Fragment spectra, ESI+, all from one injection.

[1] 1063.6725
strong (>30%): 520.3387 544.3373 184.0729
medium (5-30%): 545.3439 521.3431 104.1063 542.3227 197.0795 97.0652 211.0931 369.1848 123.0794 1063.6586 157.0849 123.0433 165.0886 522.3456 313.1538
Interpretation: Small ions: 104.1063 C5H14NO+, 97.0652 C6H9O+. Retention time: 6.8 min.

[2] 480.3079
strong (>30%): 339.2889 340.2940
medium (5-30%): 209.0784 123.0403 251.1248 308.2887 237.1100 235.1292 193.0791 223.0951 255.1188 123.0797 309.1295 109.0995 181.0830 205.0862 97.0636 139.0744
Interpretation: Ion formula C23H47NO7P+; adduct and structure open. This scan alone may not settle the call. Retention time: 7.1 min.

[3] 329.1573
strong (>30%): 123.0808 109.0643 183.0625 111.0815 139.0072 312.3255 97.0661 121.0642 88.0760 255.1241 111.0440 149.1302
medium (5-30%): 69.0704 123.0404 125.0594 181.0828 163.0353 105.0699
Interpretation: Small ions: 111.0440 C6H7O2+, 105.0699 C8H9+, 88.0760 C4H10NO+, 69.0704 C5H9+. Retention time: 7.1 min.

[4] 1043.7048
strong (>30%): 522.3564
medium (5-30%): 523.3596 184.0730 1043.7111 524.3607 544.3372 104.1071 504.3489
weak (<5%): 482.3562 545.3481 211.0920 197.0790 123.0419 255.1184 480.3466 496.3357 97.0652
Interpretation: Ion formula C52H105N2O14P2+; adduct and structure open. Much of the strong signal is not assigned to this ion. Retention time: 7.2 min.

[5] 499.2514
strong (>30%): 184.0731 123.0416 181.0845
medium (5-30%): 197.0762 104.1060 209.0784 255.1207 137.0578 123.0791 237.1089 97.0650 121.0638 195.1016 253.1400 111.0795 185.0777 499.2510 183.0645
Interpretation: Small ions: 104.1060 C5H14NO+, 97.0650 C6H9O+. Retention time: 7.3 min.

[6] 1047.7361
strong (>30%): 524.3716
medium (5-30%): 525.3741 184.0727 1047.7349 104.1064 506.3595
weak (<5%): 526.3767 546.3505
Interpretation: Ion formula C52H109N2O14P2+; adduct and structure open. Much of the strong signal is not assigned to this ion. Retention time: 7.6 min.

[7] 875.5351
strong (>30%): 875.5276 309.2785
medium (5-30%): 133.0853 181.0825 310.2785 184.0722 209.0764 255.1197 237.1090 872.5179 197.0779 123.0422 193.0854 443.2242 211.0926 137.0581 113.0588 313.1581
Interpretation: Not annotated. Retention time: 8.0 min.

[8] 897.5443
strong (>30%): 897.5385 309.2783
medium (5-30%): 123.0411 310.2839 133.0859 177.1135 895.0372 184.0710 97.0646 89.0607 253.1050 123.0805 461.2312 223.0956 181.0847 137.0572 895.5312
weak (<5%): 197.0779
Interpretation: Small ions: 133.0859 C6H13O3+, 97.0646 C6H9O+. Retention time: 8.0 min.

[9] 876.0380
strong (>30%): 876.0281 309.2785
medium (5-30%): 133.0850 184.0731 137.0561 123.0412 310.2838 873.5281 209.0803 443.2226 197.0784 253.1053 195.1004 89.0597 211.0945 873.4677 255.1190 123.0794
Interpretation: Small ions: 89.0597 C4H9O2+. Retention time: 8.1 min.

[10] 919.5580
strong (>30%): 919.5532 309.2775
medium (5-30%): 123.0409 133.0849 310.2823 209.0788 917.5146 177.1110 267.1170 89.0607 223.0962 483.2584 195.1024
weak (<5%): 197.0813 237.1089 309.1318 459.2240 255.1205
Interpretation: Unknown. Retention time: 8.1 min.

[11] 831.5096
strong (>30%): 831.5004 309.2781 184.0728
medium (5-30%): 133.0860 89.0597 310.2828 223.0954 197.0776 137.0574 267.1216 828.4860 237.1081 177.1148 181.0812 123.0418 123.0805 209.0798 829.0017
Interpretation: Small ions: 133.0860 C6H13O3+, 89.0597 C4H9O2+. Retention time: 8.1 min.

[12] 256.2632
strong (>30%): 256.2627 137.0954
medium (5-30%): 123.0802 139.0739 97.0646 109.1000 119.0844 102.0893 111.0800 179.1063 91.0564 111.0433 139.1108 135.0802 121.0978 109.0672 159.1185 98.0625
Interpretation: Ion formula C16H34NO+; adduct and structure open. Retention time: 8.2 min.

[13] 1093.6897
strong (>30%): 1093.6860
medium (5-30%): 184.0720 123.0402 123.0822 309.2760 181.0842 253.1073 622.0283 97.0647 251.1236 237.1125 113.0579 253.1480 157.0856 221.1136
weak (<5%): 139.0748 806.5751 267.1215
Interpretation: Small ions: 157.0856 C8H13O3+, 97.0647 C6H9O+. Retention time: 8.7 min.

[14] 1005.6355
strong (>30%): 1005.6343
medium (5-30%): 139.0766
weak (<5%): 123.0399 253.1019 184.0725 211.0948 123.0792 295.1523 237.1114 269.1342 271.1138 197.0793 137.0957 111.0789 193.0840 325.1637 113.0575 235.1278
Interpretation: No confident match or formula. Retention time: 8.7 min.

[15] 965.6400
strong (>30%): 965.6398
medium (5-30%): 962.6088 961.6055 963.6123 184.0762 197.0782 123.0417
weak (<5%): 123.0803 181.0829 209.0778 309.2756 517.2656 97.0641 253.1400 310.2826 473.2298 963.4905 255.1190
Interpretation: Not annotated. Retention time: 8.8 min.

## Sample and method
Species named by the depositors: Homo sapiens
MS platform: maXis
Preparation in this study: Ethanol extraction of food, fecal and plasma samples; C18 reversed-phase UHPLC, positive polarity, Bruker maXis Impact qTOF LC-MS/MS.
Extract: ethanol
Method: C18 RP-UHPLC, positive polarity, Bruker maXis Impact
Dataset: CIAO C18-LC-MS/MS Positive Polarity
